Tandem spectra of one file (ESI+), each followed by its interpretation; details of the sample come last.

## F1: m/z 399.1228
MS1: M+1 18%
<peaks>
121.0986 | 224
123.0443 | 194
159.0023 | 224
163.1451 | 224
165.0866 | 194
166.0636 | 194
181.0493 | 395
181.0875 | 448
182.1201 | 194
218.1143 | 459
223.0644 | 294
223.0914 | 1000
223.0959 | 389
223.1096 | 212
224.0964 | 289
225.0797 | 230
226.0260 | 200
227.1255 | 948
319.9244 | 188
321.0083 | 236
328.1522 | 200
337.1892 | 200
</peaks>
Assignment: Losses from the precursor: C6H8O6 to 223.0914. Tentative formulas, best first: C17H23N2O7S+, score 0.12. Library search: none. Retention 182 s. CE 15.

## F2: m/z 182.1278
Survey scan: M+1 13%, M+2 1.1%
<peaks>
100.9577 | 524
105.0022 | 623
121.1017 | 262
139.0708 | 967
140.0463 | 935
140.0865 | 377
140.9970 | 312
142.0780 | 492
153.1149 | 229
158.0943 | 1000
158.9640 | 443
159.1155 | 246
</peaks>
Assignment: Composition C9H16N3O+; not identified further. A better scan would help confirm this. Much of the strong signal is not assigned to this ion. Retention 170 s. CE 15.

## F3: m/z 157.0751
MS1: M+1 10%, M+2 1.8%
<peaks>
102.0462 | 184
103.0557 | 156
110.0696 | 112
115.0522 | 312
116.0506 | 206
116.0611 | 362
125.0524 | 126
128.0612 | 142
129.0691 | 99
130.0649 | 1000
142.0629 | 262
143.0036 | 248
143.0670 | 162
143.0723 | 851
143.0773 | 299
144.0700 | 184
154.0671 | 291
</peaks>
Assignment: Losses from the precursor: HCN to 130.0649. Fragments: 130.0649 C9H8N+, 116.0506 C8H6N+, 103.0557 C8H7+. Best ion formula, uncertain: C10H9N2+. Retention 138 s. CE 15.

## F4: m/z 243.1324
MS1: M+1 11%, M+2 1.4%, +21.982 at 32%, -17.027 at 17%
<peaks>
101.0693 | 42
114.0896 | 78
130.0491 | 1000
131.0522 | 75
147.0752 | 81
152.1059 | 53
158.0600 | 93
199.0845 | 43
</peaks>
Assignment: Main product ions: 158.0600 C10H8NO+, 152.1059 C9H14NO+, 147.0752 C5H11N2O3+, 130.0491 C5H8NO3+. Ion C11H19N2O4+, likely [M+H]+ of C11H18N2O4; structure open. Class: Carboxylic acids and derivatives. Estimated probability 0.87. Retention 136 s. CE 15.
Ranked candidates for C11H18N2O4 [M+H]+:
- 12% C=CCCCC(=O)NC(CCC(N)=O)C(=O)O (in silico)
- 88% none of these

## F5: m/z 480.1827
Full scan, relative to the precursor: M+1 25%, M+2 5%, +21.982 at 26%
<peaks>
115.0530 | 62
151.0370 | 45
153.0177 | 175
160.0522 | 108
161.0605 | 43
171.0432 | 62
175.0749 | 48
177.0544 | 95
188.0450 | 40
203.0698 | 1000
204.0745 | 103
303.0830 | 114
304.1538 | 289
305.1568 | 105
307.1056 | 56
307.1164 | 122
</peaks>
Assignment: Losses from the precursor: C6H8O6 to 304.1538. Tentative formulas, best first: C18H30N3O12+, score 0.21. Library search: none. Retention 173 s. CE 15.

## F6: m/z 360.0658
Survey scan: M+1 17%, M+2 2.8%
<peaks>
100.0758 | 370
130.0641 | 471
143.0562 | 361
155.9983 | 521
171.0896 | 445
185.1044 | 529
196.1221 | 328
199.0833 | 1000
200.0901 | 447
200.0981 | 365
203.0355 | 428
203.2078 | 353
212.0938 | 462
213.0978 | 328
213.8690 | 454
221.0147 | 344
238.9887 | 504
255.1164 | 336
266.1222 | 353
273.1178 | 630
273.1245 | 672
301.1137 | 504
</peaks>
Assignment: No confident formula. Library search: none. Retention 153 s. CE 15.

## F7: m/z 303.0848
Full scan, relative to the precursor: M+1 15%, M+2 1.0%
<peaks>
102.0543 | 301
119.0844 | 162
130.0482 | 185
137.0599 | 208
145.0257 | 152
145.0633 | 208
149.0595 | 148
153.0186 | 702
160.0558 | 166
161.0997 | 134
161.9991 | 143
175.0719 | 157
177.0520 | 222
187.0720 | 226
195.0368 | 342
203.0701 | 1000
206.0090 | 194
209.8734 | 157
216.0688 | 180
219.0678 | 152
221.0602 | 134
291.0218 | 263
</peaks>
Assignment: Best ion formula, uncertain: C16H15O6+. A better scan would help confirm this. Much of the strong signal is not assigned to this ion. Retention 174 s. CE 15.

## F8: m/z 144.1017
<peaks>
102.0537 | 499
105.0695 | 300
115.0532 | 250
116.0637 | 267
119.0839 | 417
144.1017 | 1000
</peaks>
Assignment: Composition C7H14NO2+; not identified further. The spectrum may be mixed. Retention 175 s. CE 15.

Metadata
Mass spectrometer: Waters SYNAPT G2-S
